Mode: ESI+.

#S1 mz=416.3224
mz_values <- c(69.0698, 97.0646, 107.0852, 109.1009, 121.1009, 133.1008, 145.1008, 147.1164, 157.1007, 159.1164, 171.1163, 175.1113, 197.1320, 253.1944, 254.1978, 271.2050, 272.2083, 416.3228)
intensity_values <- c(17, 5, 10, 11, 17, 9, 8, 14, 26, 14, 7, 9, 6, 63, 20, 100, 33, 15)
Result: Tentatively diosgenin, CC1CCC2(OC1)OC1CC3C4CC=C5CC(O)CCC5(C)C4CCC3(C)C1C2C or a related isomer (C27H42O3, [M+H]+). The selected precursor is its M+1 isotope peak. Elutes at 8.2 min.

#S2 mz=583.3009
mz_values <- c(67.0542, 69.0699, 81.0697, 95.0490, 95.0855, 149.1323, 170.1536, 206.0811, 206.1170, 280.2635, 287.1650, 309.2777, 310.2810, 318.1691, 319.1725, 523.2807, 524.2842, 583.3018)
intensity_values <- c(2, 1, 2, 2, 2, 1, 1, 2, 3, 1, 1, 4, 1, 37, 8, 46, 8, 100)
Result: Neutral losses: C2H4O2 to 523.2807. By mass alone: 95.0490 C6H7O+. Elutes at 8.2 min.

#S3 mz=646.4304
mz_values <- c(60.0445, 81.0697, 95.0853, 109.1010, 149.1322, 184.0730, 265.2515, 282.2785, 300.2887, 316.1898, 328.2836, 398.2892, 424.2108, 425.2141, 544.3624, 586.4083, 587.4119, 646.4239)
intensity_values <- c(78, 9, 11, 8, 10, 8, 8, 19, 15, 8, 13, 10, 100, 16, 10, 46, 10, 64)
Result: Neutral losses: C2H4O2 to 586.4083. By mass alone: 149.1322 C11H17+, 109.1010 C8H13+, 95.0853 C7H11+, 81.0697 C6H9+, 60.0445 C2H6NO+. Elutes at 8.3 min.

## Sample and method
Sample origin: Alternaria
Acquired on: Q Exactive
This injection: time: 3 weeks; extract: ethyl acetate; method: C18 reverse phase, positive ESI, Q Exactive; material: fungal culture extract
Dataset: Chemical and Genetic Fungal Diversity
Repository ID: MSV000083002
